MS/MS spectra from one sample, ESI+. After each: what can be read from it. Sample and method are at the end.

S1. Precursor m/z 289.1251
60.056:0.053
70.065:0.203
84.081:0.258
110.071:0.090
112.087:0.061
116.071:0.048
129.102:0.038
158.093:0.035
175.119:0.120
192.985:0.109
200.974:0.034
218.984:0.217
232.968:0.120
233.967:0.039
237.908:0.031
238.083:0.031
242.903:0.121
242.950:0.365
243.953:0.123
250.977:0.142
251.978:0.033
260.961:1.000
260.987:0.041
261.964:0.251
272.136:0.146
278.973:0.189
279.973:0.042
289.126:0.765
Fragments with one fitting formula: 110.071 C5H8N3+, 84.081 C5H10N+, 70.065 C4H8N+. Formula: undetermined. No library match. RT 0.2 min.

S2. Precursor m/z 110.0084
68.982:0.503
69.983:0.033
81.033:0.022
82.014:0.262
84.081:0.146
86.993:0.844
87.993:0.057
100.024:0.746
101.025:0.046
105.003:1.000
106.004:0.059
Reads as magnesium adduct ion (MgC3H4NO2+). RT 0.2 min.

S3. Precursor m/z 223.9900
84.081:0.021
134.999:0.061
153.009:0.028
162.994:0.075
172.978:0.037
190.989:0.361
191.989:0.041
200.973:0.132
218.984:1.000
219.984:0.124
Likely metal adduct ion. RT 0.2 min.

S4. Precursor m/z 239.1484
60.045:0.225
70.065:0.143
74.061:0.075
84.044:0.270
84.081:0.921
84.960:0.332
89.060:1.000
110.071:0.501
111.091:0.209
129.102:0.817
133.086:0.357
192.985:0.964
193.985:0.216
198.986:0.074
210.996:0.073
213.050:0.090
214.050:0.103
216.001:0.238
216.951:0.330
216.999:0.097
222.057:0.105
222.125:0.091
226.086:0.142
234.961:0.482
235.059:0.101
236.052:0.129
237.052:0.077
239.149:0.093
Fragments with one fitting formula: 133.086 C6H13O3+, 129.102 C6H13N2O+, 111.091 C6H11N2+, 110.071 C5H8N3+, 89.060 C4H9O2+, 84.081 C5H10N+, 84.044 C4H6NO+, 74.061 C3H8NO+, 70.065 C4H8N+, 60.045 C2H6NO+. Formula: undetermined. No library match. RT 0.2 min.

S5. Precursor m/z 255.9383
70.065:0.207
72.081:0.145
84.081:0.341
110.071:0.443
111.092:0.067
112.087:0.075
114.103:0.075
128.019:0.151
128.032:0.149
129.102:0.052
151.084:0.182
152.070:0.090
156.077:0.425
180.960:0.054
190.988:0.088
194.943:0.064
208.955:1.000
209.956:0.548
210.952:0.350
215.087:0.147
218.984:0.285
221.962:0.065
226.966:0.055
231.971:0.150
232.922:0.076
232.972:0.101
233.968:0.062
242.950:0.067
Likely inorganic or metal-containing ion. This scan alone may not settle the call. RT 0.2 min.

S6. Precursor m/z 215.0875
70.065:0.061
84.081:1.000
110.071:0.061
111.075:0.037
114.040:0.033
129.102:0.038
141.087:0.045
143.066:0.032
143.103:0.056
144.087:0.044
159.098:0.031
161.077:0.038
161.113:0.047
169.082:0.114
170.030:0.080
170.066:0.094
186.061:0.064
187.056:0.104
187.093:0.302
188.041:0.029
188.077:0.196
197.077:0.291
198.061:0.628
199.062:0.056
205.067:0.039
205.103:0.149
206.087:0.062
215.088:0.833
Precursor loses NH3 to 198.061, H2O to 197.077, HCN to 188.077, CO to 187.093. Formula: undetermined. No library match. RT 0.2 min.

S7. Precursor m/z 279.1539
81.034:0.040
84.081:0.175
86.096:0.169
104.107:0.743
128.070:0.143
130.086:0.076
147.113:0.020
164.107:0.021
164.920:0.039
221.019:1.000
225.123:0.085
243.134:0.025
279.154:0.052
Ion C11H23N2O6+, likely [M+H]+ of C11H22N2O6; structure open. This scan alone may not settle the call. RT 0.2 min.
Peaks: 84.081 C5H10N+ | 86.096 C5H12N+ | 104.107 C5H14NO+ | 128.070 C6H10NO2+ | 130.086 C6H12NO2+ | 225.123 C11H17N2O3+ loss of 3 H2O | 279.154 C11H23N2O6+ (precursor)
Possible structures for C11H22N2O6 [M+H]+ (probability): NC(CCCCNCC(=O)C(O)C(O)CO)C(=O)O, p=0.29 | NC(CCCCNCC1(O)OCC(O)C1O)C(=O)O, p=0.17 | not listed, p=0.54

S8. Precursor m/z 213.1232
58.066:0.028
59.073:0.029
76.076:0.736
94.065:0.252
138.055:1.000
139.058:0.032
Ion C10H17N2O3+, likely [M+H]+ of C10H16N2O3; structure open. This scan alone may not settle the call. RT 0.3 min.
Peaks: 76.076 C3H10NO+ | 94.065 C6H8N+ | 138.055 C7H8NO2+ loss of C3H9NO
Possible structures for C10H16N2O3 [M+H]+ (probability): Pro-Pro, O=C(O)C1CCCN1C(=O)C1CCCN1, p=0.33 | not listed, p=0.67

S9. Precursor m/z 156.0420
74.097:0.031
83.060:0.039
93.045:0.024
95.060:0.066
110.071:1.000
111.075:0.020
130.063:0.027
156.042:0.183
Tentative composition C3H11NO4P+. This scan alone may not settle the call. Much of the strong signal is not assigned to this ion. RT 0.3 min.

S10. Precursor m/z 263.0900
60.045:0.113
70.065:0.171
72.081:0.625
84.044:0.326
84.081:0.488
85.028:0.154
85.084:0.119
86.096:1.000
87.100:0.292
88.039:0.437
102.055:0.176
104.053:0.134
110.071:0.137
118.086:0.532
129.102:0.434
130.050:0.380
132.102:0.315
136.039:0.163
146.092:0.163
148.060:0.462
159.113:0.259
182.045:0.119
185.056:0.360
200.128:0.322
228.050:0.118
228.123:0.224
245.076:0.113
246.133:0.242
Fragments with one fitting formula: 159.113 C7H15N2O2+, 146.092 C5H12N3O2+, 132.102 C6H14NO2+, 130.050 C5H8NO3+, 129.102 C6H13N2O+, 118.086 C5H12NO2+, 110.071 C5H8N3+, 102.055 C4H8NO2+, 88.039 C3H6NO2+, 86.096 C5H12N+, 85.028 C4H5O2+, 84.081 C5H10N+, 84.044 C4H6NO+, 72.081 C4H10N+, 70.065 C4H8N+, 60.045 C2H6NO+. Formula: undetermined. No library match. RT 0.3 min.

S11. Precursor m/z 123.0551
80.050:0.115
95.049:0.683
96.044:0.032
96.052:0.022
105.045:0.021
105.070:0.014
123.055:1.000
Ion formula C6H7N2O+; adduct and structure open. RT 0.4 min.

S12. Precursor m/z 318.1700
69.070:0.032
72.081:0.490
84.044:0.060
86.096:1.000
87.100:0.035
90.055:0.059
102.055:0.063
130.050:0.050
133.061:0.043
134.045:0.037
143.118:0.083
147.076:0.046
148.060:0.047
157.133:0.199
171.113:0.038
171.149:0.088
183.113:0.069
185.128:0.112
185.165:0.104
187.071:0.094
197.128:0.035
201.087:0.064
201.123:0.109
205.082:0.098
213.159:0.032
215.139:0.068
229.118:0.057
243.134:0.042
Fragments with one fitting formula: 171.149 C9H19N2O+, 157.133 C8H17N2O+, 143.118 C7H15N2O+, 130.050 C5H8NO3+, 102.055 C4H8NO2+, 90.055 C3H8NO2+, 86.096 C5H12N+, 84.044 C4H6NO+, 72.081 C4H10N+. Formula: undetermined. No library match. RT 0.4 min.

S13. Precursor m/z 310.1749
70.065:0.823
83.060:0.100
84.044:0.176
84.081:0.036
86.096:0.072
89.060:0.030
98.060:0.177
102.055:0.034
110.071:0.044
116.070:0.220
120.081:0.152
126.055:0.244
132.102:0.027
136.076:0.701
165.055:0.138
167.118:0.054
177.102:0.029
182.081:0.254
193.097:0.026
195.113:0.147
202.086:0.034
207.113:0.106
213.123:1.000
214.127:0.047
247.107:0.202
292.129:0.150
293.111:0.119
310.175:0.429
Likely Pro-Pro-Pro, O=C(O)C1CCCN1C(=O)C1CCCN1C(=O)C1CCCN1 or a close isomer (C15H23N3O4, [M+H]+). RT 0.4 min.
Peaks: 70.065 C4H8N+ | 83.060 C4H7N2+ | 84.044 C4H6NO+ | 86.096 C5H12N+ | 98.060 C5H8NO+ | 110.071 C5H8N3+ | 116.070 C5H10NO2+ | 120.081 C8H10N+ | 126.055 C6H8NO2+ | 136.076 C8H10NO+ | 165.055 C9H9O3+ | 167.118 C9H15N2O+ | 182.081 C9H12NO3+ | 195.113 C10H15N2O2+ | 207.113 C11H15N2O2+ | 213.123 C10H17N2O3+ loss of C5H7NO | 247.107 C13H15N2O3+ loss of C2H9NO | 310.175 C15H24N3O4+ (precursor)
Possible structures for C15H23N3O4 [M+H]+ (probability): Pro-Pro-Pro, O=C(O)C1CCCN1C(=O)C1CCCN1C(=O)C1CCCN1, p=0.70 | not listed, p=0.30

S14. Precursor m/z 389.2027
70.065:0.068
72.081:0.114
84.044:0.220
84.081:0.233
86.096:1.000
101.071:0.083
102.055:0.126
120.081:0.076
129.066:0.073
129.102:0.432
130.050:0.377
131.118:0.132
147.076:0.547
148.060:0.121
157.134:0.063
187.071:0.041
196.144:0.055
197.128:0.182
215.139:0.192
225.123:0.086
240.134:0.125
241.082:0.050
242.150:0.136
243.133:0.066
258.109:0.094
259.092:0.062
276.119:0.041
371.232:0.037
Tentative composition C16H29N4O7+. Another ion of the same compound would help confirm this. RT 0.4 min.
Peaks: 70.065 C4H8N+ | 72.081 C4H10N+ | 84.044 C4H6NO+ | 84.081 C5H10N+ | 86.096 C5H12N+ | 101.071 C4H9N2O+ | 102.055 C4H8NO2+ | 120.081 C8H10N+ | 129.066 C5H9N2O2+ | 129.102 C6H13N2O+ | 130.050 C5H8NO3+ | 131.118 C6H15N2O+ | 147.076 C5H11N2O3+ | 148.060 C5H10NO4+ | 157.134 C8H17N2O+ | 187.071 C7H11N2O4+ | 196.144 C10H18N3O+ | 197.128 C10H17N2O2+ | 215.139 C10H19N2O3+ | 225.123 C11H17N2O3+ | 240.134 C11H18N3O3+ | 241.082 C10H13N2O5+ | 242.150 C11H20N3O3+ | 243.133 C11H19N2O4+ | 258.109 C10H16N3O5+ | 259.092 C10H15N2O6+ | 276.119 C10H18N3O6+

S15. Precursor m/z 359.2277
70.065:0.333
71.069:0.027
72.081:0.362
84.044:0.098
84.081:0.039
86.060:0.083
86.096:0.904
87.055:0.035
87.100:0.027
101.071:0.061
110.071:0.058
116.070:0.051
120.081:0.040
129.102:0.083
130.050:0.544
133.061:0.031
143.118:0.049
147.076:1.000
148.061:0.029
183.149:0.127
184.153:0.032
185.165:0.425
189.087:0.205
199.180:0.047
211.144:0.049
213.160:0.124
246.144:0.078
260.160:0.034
[M+H]+ of C16H30N4O5; a weak lead is Leu-Val-Gln, CC(C)CC(N)C(=O)NC(C(=O)NC(CCC(N)=O)C(=O)O)C(C)C or something close to it. RT 0.4 min.
Peaks: 70.065 C4H8N+ | 72.081 C4H10N+ | 84.044 C4H6NO+ | 86.060 C4H8NO+ | 86.096 C5H12N+ | 101.071 C4H9N2O+ | 110.071 C5H8N3+ | 116.070 C5H10NO2+ | 129.102 C6H13N2O+ | 130.050 C5H8NO3+ | 143.118 C7H15N2O+ | 147.076 C5H11N2O3+ | 183.149 C10H19N2O+ | 185.165 C10H21N2O+ | 189.087 C7H13N2O4+ | 199.180 C11H23N2O+ | 211.144 C11H19N2O2+ | 213.160 C11H21N2O2+ | 246.144 C10H20N3O4+

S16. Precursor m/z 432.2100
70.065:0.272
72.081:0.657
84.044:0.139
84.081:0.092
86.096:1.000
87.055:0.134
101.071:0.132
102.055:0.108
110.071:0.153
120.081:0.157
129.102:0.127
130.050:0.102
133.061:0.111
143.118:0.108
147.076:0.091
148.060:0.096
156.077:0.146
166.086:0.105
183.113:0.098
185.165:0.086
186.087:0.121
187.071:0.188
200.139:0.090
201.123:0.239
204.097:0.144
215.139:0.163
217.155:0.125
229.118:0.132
Tentative composition C17H30N5O8+. This scan alone may not settle the call. RT 0.4 min.
Peaks: 70.065 C4H8N+ | 72.081 C4H10N+ | 84.044 C4H6NO+ | 84.081 C5H10N+ | 86.096 C5H12N+ | 87.055 C3H7N2O+ | 101.071 C4H9N2O+ | 102.055 C4H8NO2+ | 110.071 C5H8N3+ | 120.081 C8H10N+ | 129.102 C6H13N2O+ | 130.050 C5H8NO3+ | 133.061 C4H9N2O3+ | 143.118 C7H15N2O+ | 147.076 C5H11N2O3+ | 148.060 C5H10NO4+ | 156.077 C6H10N3O2+ | 166.086 C9H12NO2+ | 183.113 C9H15N2O2+ | 185.165 C10H21N2O+ | 186.087 C7H12N3O3+ | 187.071 C7H11N2O4+ | 200.139 C9H18N3O2+ | 201.123 C9H17N2O3+ | 204.097 C7H14N3O4+ | 215.139 C10H19N2O3+ | 217.155 C10H21N2O3+ | 229.118 C10H17N2O4+

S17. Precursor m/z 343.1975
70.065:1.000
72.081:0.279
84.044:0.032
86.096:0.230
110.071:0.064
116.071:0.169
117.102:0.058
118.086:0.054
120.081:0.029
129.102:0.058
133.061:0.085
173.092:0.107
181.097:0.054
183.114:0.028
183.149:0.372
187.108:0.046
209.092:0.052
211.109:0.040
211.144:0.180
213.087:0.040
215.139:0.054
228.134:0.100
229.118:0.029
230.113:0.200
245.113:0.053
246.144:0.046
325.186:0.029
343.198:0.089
Ion C15H27N4O5+, likely [M+H]+ of C15H26N4O5; structure open. This scan alone may not settle the call. RT 0.5 min.
Peaks: 70.065 C4H8N+ | 72.081 C4H10N+ | 86.096 C5H12N+ | 110.071 C5H8N3+ | 116.071 C5H10NO2+ | 117.102 C5H13N2O+ | 118.086 C5H12NO2+ | 129.102 C6H13N2O+ | 133.061 C4H9N2O3+ | 173.092 C7H13N2O3+ | 181.097 C9H13N2O2+ | 183.149 C10H19N2O+ | 187.108 C8H15N2O3+ | 209.092 C10H13N2O3+ | 211.144 C11H19N2O2+ | 213.087 C9H13N2O4+ | 215.139 C10H19N2O3+ | 228.134 C10H18N3O3+ | 230.113 C9H16N3O4+ | 245.113 C10H17N2O5+ loss of C5H10N2 | 246.144 C10H20N3O4+ loss of C5H7NO | 343.198 C15H27N4O5+ (precursor)
Possible structures for C15H26N4O5 [M+H]+ (probability): Val-Gln-Pro, CC(C)C(N)C(=O)NC(CCC(N)=O)C(=O)N1CCCC1C(=O)O, p=0.44 | not listed, p=0.56

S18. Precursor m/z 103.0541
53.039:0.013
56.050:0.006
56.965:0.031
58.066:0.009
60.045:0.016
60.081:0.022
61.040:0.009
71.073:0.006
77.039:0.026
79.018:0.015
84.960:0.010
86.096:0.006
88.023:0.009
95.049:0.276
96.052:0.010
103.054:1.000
Ion formula C8H7+; adduct and structure open. This scan alone may not settle the call. RT 0.5 min.

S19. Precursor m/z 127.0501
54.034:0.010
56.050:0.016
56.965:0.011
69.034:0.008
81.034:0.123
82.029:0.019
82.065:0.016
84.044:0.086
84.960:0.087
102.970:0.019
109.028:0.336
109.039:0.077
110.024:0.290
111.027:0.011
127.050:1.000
Likely Thymine, Cc1cnc(O)nc1O (C5H6N2O2, [M+H]+). RT 0.5 min.

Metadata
Source given for the study: environmental samples
Mass spectrometer: Q Exactive
Preparation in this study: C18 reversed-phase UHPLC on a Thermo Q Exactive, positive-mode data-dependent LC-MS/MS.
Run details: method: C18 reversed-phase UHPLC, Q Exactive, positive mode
Project: EMP 500 Metabolomics
Tags: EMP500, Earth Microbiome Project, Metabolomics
